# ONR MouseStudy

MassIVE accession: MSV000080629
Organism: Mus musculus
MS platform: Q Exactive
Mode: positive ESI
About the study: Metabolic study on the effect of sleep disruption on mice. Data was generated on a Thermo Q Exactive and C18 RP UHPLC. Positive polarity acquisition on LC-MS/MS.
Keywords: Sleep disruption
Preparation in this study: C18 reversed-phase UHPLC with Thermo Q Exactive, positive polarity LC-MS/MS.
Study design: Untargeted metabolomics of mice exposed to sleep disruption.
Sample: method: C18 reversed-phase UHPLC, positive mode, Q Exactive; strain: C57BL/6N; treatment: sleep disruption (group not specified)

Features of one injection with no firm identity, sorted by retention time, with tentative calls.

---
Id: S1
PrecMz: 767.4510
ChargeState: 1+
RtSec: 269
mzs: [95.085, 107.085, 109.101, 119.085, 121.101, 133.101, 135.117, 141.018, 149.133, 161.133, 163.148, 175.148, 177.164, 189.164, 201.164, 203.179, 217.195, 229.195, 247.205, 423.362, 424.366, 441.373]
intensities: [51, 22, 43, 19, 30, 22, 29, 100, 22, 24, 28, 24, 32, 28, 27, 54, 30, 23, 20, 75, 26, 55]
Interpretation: Likely Soyasaponin IV, CC1(C)CC(O)C2(C)CCC3(C)C(=CCC4C5(C)CCC(OC6OC(C(=O)O)C(O)C(O)C6OC6OCC(O)C(O)C6O)C(C)(CO)C5CCC43C)C2C1 or a close isomer (C41H66O13, [M+H]+).
Annotated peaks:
  441.373 C30H49O2+
  423.362 C30H47O+
  247.205 C17H27O+
  229.195 C17H25+
  217.195 C16H25+
  203.179 C15H23+
  201.164 C15H21+
  189.164 C14H21+
  177.164 C13H21+
  175.148 C13H19+
  163.148 C12H19+
  161.133 C12H17+
  149.133 C11H17+
  141.018 C6H5O4+
  135.117 C10H15+
  119.085 C9H11+
  109.101 C8H13+
  107.085 C8H11+
  95.085 C7H11+
Possible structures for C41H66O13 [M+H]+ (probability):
  Soyasaponin IV, CC1(C)CC(O)C2(C)CCC3(C)C(=CCC4C5(C)CCC(OC6OC(C(=O)O)C(O)C(O)C6OC6OCC(O)C(O)C6O)C(C)(CO)C5CCC43C)C2C1: 30%
  CC1(C)CC(O)C2(C)CCC3(C)C(=CCC4C5(C)CCC(OC6OC(C(=O)O)C(O)C(O)C6OC6OC(CO)C(O)C6O)C(C)(CO)C5CCC43C)C2C1: 5%
  none of these: 65%

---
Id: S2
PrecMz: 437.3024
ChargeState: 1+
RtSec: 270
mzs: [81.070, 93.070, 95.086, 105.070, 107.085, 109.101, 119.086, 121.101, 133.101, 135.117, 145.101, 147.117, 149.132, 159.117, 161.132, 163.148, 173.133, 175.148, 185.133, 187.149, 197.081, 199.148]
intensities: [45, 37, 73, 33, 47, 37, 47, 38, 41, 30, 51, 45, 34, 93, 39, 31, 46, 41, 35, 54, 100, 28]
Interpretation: Ion formula C29H41O3+; adduct and structure open.
Annotated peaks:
  199.148 C15H19+
  187.149 C14H19+
  185.133 C14H17+
  175.148 C13H19+
  173.133 C13H17+
  163.148 C12H19+
  161.132 C12H17+
  159.117 C12H15+
  149.132 C11H17+
  147.117 C11H15+
  145.101 C11H13+
  135.117 C10H15+
  119.086 C9H11+
  109.101 C8H13+
  107.085 C8H11+
  105.070 C8H9+
  95.086 C7H11+
  93.070 C7H9+
  81.070 C6H9+

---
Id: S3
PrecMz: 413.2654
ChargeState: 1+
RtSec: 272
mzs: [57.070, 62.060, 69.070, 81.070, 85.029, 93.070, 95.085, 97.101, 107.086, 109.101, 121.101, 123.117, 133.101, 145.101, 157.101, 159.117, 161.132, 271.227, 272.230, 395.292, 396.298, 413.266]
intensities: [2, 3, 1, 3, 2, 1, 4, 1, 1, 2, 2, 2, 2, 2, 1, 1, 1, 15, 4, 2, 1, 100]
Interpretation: C24H38NaO4+; most likely C24H38O4 as [M+Na]+. No structure assigned.
Annotated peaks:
  413.266 precursor
  271.227 C16H31O3+
  161.132 C12H17+
  159.117 C12H15+
  157.101 C12H13+
  145.101 C11H13+
  123.117 C9H15+
  109.101 C8H13+
  107.086 C8H11+
  97.101 C7H13+
  95.085 C7H11+
  93.070 C7H9+
  85.029 C4H5O2+
  81.070 C6H9+
  69.070 C5H9+
  57.070 C4H9+
Possible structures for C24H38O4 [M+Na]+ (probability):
  Apocholic acid, CC(CCC(=O)O)C1CCC2=C3CCC4CC(O)CCC4(C)C3CC(O)C21C: 10%
  CC(CCC(=O)O)C1CCC2C3CC(=O)C4CC(O)CCC4(C)C3CCC12C: 8%
  3beta,19-Dihydroxychol-5-en-24-oic Acid, CC(CCC(=O)O)C1CCC2C3CC=C4CC(O)CCC4(CO)C3CCC12C: 5%
  none of these: 77%

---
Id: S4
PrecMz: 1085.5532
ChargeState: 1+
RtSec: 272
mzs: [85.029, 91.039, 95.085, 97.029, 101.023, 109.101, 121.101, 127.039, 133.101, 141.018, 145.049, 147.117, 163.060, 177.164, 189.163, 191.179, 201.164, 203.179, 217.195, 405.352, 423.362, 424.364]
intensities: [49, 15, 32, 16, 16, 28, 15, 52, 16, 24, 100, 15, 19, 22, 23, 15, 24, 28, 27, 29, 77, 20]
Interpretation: C54H85O22+; most likely C54H84O22 as [M+H]+. No structure assigned.
Annotated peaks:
  423.362 C30H47O+
  405.352 C30H45+
  217.195 C16H25+
  203.179 C15H23+
  201.164 C15H21+
  191.179 C14H23+
  189.163 C14H21+
  177.164 C13H21+
  163.060 C6H11O5+
  147.117 C11H15+
  145.049 C6H9O4+
  141.018 C6H5O4+
  127.039 C6H7O3+
  109.101 C8H13+
  101.023 C4H5O3+
  97.029 C5H5O2+
  95.085 C7H11+
  91.039 C3H7O3+
  85.029 C4H5O2+
Possible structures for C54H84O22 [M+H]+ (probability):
  CC1=C(O)C(=O)CC(OC2CC(C)(C)CC3C4=CCC5C6(C)CCC(OC7OC(C(=O)O)C(O)C(O)C7OC7OC(CO)C(O)C(O)C7OC7OC(CO)C(O)C(O)C7O)C(C)(CO)C6CCC5(C)C4(C)CCC23C)O1: 23%
  CC1=C(O)C(=O)CC(OC23CCC(C)(C)CC2C2=CCC4C5(C)CCC(OC6OC(C(=O)O)C(O)C(O)C6OC6OC(CO)C(O)C(O)C6OC6OC(CO)C(O)C(O)C6O)C(C)(CO)C5CCC4(C)C2(C)CC3C)O1: 3%
  none of these: 74%

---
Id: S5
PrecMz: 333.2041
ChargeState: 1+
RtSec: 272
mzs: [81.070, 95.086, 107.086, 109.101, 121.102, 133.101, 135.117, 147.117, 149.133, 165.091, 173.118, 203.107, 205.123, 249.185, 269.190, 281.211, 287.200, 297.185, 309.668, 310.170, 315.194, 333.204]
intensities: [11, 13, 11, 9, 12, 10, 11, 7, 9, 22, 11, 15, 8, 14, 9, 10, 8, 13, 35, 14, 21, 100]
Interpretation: C20H29O4+; most likely C20H28O4 as [M+H]+. No structure assigned. A better scan would help confirm this.
Annotated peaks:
  333.204 precursor
  315.194 C20H27O3+
  297.185 C20H25O2+
  287.200 C19H27O2+
  269.190 C19H25O+
  249.185 C16H25O2+
  205.123 C13H17O2+
  203.107 C13H15O2+
  173.118 C9H17O3+
  165.091 C10H13O2+
  149.133 C11H17+
  147.117 C11H15+
  135.117 C10H15+
  109.101 C8H13+
  107.086 C8H11+
  95.086 C7H11+
  81.070 C6H9+

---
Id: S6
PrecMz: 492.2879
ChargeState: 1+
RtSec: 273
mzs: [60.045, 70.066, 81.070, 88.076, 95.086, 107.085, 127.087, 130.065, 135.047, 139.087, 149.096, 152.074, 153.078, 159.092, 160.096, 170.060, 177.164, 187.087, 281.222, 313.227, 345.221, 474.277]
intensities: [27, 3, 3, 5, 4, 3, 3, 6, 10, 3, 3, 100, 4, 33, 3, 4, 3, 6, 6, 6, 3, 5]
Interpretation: Ion formula probably C26H42N3O4S+.
Annotated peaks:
  474.277 C26H40N3O3S+
  313.227 C20H29N2O+
  281.222 C16H29N2O2+
  187.087 C11H11N2O+
  159.092 C10H11N2+
  152.074 C5H14NO2S+
  135.047 C5H11O2S+
  130.065 C9H8N+
  88.076 C4H10NO+
  60.045 C2H6NO+
Possible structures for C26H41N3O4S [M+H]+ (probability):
  CCCCCCCCCC(=O)NC(Cc1c[nH]c2ccccc12)C(=O)NC(CO)CCS(C)=O (in silico): 17%
  none of these: 83%

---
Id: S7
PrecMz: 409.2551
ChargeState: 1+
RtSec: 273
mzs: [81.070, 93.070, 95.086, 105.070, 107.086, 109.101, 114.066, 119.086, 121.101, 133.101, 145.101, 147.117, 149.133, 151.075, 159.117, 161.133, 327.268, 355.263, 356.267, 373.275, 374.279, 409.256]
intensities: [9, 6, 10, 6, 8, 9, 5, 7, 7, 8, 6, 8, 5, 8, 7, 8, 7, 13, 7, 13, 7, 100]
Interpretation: C21H38NaO6+; most likely C21H38O6 as [M+Na]+. No structure assigned. This ion alone may not settle the call.
Annotated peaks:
  409.256 precursor
  161.133 C12H17+
  159.117 C12H15+
  151.075 C9H11O2+
  149.133 C11H17+
  147.117 C11H15+
  145.101 C11H13+
  119.086 C9H11+
  109.101 C8H13+
  107.086 C8H11+
  105.070 C8H9+
  95.086 C7H11+
  93.070 C7H9+
  81.070 C6H9+

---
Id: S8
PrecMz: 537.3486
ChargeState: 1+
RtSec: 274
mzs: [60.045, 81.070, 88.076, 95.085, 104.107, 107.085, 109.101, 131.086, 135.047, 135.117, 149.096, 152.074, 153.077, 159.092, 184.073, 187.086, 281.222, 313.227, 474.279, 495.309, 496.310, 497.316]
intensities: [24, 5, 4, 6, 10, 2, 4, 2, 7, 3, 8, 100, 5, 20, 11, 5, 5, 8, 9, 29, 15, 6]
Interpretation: By mass alone: 159.092 C10H11N2+, 104.107 C5H14NO+, 95.085 C7H11+, 60.045 C2H6NO+. Commonly read as 159.092 (tryptophan immonium), though other structures fit. Formula: undetermined. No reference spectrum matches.

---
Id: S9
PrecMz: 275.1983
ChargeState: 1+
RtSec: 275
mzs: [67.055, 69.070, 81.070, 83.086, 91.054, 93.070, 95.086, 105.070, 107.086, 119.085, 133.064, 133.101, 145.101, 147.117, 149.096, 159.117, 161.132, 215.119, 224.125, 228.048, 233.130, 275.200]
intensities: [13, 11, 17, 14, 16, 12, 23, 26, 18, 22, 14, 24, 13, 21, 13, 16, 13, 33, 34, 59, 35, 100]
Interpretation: Ion formula C18H27O2+; adduct and structure open.
Annotated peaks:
  275.200 precursor
  161.132 C12H17+
  159.117 C12H15+
  149.096 C10H13O+
  147.117 C11H15+
  145.101 C11H13+
  133.064 C9H9O+
  119.085 C9H11+
  107.086 C8H11+
  105.070 C8H9+
  95.086 C7H11+
  93.070 C7H9+
  91.054 C7H7+
  83.086 C6H11+
  81.070 C6H9+
  69.070 C5H9+
  67.055 C5H7+

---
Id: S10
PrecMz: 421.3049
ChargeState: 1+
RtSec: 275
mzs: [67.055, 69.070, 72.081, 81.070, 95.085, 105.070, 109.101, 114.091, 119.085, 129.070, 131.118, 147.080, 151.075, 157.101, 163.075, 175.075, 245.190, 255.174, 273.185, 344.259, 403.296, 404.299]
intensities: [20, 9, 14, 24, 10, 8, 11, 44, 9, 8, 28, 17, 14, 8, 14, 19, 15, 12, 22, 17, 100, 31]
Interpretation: C24H41N2O4+; most likely C24H40N2O4 as [M+H]+. No structure assigned.
Annotated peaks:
  403.296 C24H39N2O3+
  344.259 C22H34NO2+
  273.185 C18H25O2+
  245.190 C17H25O+
  175.075 C11H11O2+
  163.075 C10H11O2+
  157.101 C12H13+
  151.075 C9H11O2+
  147.080 C10H11O+
  131.118 C6H15N2O+
  129.070 C10H9+
  119.085 C9H11+
  114.091 C6H12NO+
  109.101 C8H13+
  105.070 C8H9+
  95.085 C7H11+
  81.070 C6H9+
  72.081 C4H10N+
  69.070 C5H9+
  67.055 C5H7+

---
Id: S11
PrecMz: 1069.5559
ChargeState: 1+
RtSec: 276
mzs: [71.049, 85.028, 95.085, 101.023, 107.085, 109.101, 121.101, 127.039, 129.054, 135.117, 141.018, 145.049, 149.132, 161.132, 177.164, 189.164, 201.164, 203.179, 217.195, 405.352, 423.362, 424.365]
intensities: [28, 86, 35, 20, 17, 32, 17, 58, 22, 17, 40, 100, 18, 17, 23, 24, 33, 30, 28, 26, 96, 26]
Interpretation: Likely Soyasaponin bg, CC1=C(O)C(=O)CC(OC2CC(C)(C)CC3C4=CCC5C6(C)CCC(OC7OC(C(=O)O)C(O)C(O)C7OC7OC(CO)C(O)C(O)C7OC7OC(C)C(O)C(O)C7O)C(C)(CO)C6CCC5(C)C4(C)CCC23C)O1 or a close isomer (C54H84O21, [M+H]+).
Annotated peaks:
  423.362 C30H47O+
  405.352 C30H45+
  217.195 C16H25+
  203.179 C15H23+
  201.164 C15H21+
  189.164 C14H21+
  177.164 C13H21+
  161.132 C12H17+
  149.132 C11H17+
  145.049 C6H9O4+
  141.018 C6H5O4+
  135.117 C10H15+
  129.054 C6H9O3+
  127.039 C6H7O3+
  109.101 C8H13+
  107.085 C8H11+
  101.023 C4H5O3+
  95.085 C7H11+
  85.028 C4H5O2+
  71.049 C4H7O+
Possible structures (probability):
  Soyasaponin bg, CC1=C(O)C(=O)CC(OC2CC(C)(C)CC3C4=CCC5C6(C)CCC(OC7OC(C(=O)O)C(O)C(O)C7OC7OC(CO)C(O)C(O)C7OC7OC(C)C(O)C(O)C7O)C(C)(CO)C6CCC5(C)C4(C)CCC23C)O1 as [M+H]+: 21%
  Primulic acid, CC1OC(OC2C(OC3CCC4(C)C(CCC5(C)C4CC=C4C6CC(C)(C)CCC6(CO)C(O)CC45C)C3(C)C)OC(C(=O)O)C(OC3OC(COC4OC(CO)C(O)C(O)C4O)C(O)C(O)C3O)C2O)C(O)C(O)C1O as [M+H-2H2O]+: 3%
  none of these: 76%

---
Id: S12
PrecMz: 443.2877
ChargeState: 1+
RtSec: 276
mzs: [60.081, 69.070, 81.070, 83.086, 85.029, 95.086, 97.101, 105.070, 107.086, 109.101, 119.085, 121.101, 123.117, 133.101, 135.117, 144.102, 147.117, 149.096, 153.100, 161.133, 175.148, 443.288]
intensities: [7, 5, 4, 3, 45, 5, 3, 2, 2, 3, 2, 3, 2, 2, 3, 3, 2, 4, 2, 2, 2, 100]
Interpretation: C24H40N2NaO4+; most likely C24H40N2O4 as [M+Na]+. No structure assigned. This ion alone may not settle the call.
Annotated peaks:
  443.288 precursor
  175.148 C13H19+
  161.133 C12H17+
  153.100 C6H14N2NaO+
  149.096 C10H13O+
  147.117 C11H15+
  144.102 C7H14NO2+
  135.117 C10H15+
  123.117 C9H15+
  119.085 C9H11+
  109.101 C8H13+
  107.086 C8H11+
  105.070 C8H9+
  97.101 C7H13+
  95.086 C7H11+
  85.029 C4H5O2+
  83.086 C6H11+
  81.070 C6H9+
  69.070 C5H9+
  60.081 C3H10N+

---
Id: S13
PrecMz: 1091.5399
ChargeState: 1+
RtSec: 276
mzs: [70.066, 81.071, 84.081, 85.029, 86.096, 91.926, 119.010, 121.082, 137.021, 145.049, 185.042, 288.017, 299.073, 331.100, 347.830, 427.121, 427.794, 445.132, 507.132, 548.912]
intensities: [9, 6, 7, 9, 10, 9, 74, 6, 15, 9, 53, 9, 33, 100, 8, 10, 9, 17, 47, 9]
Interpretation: By mass alone: 86.096 C5H12N+, 85.029 C4H5O2+, 84.081 C5H10N+, 81.071 C6H9+, 70.066 C4H8N+. Formula: undetermined. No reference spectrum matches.

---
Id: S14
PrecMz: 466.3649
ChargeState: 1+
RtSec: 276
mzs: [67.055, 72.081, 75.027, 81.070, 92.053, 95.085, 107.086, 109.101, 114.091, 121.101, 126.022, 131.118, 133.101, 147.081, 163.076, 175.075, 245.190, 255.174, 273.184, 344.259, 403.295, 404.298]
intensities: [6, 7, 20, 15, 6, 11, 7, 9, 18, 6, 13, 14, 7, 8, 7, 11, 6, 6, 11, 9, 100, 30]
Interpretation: By mass alone: 109.101 C8H13+, 107.086 C8H11+, 95.085 C7H11+, 81.070 C6H9+, 72.081 C4H10N+, 67.055 C5H7+. Formula: undetermined. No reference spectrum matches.

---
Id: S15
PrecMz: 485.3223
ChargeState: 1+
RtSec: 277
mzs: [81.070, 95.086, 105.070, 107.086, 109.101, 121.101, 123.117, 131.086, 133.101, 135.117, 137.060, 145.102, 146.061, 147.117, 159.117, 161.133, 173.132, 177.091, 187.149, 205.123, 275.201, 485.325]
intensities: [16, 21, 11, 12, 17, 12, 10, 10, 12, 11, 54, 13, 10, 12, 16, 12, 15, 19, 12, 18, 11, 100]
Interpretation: By mass alone: 173.132 C13H17+, 161.133 C12H17+, 159.117 C12H15+, 147.117 C11H15+, 145.102 C11H13+, 135.117 C10H15+, 131.086 C10H11+, 123.117 C9H15+, 109.101 C8H13+, 107.086 C8H11+, 105.070 C8H9+, 95.086 C7H11+, 81.070 C6H9+. Formula candidates: C25H45N2O7+ (score 0.18, explains 100%). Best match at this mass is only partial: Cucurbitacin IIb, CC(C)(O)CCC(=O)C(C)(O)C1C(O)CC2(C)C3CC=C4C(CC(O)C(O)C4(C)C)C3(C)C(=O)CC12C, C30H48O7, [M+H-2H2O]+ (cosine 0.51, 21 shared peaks). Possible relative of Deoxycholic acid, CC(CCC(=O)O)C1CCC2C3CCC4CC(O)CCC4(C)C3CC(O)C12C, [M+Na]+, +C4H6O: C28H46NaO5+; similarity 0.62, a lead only.
